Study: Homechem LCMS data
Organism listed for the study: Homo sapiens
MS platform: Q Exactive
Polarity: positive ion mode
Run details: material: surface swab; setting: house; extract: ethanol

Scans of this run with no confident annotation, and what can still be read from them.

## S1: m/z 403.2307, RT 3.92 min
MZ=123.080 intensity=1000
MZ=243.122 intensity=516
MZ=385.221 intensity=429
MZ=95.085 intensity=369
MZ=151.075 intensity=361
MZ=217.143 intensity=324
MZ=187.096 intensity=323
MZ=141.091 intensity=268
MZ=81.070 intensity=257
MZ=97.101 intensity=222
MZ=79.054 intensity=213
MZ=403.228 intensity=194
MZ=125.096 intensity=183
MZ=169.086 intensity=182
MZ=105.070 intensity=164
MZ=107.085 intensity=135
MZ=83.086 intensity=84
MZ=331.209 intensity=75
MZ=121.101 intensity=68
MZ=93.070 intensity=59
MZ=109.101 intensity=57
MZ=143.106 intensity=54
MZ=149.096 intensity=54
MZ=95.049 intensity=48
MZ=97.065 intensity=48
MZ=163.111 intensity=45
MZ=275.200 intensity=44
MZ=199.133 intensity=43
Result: Small ions: 149.096 C10H13O+, 143.106 C8H15O2+, 141.091 C8H13O2+, 125.096 C8H13O+, 123.080 C8H11O+, 121.101 C9H13+, 109.101 C8H13+, 107.085 C8H11+, 105.070 C8H9+, 97.101 C7H13+, 95.085 C7H11+, 93.070 C7H9+, 83.086 C6H11+, 81.070 C6H9+, 79.054 C6H7+.

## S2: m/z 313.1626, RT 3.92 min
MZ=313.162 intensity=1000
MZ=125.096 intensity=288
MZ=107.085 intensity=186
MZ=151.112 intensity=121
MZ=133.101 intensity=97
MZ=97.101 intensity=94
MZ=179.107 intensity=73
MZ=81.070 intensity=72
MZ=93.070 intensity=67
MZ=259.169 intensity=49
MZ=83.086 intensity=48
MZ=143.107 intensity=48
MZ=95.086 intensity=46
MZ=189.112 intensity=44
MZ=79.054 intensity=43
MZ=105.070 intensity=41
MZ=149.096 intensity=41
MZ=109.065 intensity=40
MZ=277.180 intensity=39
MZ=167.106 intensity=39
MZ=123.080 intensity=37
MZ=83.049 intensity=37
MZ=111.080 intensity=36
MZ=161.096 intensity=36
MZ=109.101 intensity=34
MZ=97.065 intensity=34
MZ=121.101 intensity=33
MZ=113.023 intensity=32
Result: Best ion formula, uncertain: C14H26NaO6+. This ion alone may not settle the call.
Assigned peaks: 79.054 C6H7+; 81.070 C6H9+; 83.049 C5H7O+; 83.086 C6H11+; 93.070 C7H9+; 95.086 C7H11+; 97.065 C6H9O+; 97.101 C7H13+; 105.070 C8H9+; 107.085 C8H11+; 109.065 C7H9O+; 109.101 C8H13+; 111.080 C7H11O+; 113.023 C5H5O3+; 121.101 C9H13+; 123.080 C8H11O+; 125.096 C8H13O+; 133.101 C10H13+; 143.107 C8H15O2+; 149.096 C10H13O+; 151.112 C10H15O+; 161.096 C11H13O+; 167.106 C10H15O2+; 179.107 C11H15O2+; 189.112 C9H17O4+; 313.162 C14H26NaO6+ (precursor)

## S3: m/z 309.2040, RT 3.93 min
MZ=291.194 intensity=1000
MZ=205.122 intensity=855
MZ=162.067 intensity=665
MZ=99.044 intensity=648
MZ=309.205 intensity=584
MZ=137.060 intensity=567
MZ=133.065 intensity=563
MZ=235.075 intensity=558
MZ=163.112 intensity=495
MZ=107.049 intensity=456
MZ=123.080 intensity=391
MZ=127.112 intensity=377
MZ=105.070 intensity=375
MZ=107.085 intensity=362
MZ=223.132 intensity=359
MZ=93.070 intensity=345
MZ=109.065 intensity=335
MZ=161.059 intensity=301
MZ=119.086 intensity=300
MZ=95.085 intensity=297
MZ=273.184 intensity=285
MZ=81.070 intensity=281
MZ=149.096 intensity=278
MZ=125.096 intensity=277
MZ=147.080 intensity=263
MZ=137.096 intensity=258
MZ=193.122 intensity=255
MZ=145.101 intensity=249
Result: Best ion formula, uncertain: C18H29O4+.
Assigned peaks: 81.070 C6H9+; 93.070 C7H9+; 95.085 C7H11+; 99.044 C5H7O2+; 105.070 C8H9+; 107.049 C7H7O+; 107.085 C8H11+; 109.065 C7H9O+; 119.086 C9H11+; 123.080 C8H11O+; 125.096 C8H13O+; 127.112 C8H15O+; 133.065 C9H9O+; 137.060 C8H9O2+; 137.096 C9H13O+; 145.101 C11H13+; 147.080 C10H11O+; 149.096 C10H13O+; 161.059 C10H9O2+; 162.067 C10H10O2+•; 163.112 C11H15O+; 193.122 C12H17O2+; 205.122 C13H17O2+; 223.132 C13H19O3+ (loss of C5H10O); 273.184 C18H25O2+ (loss of 2 H2O); 309.205 C18H29O4+ (precursor)
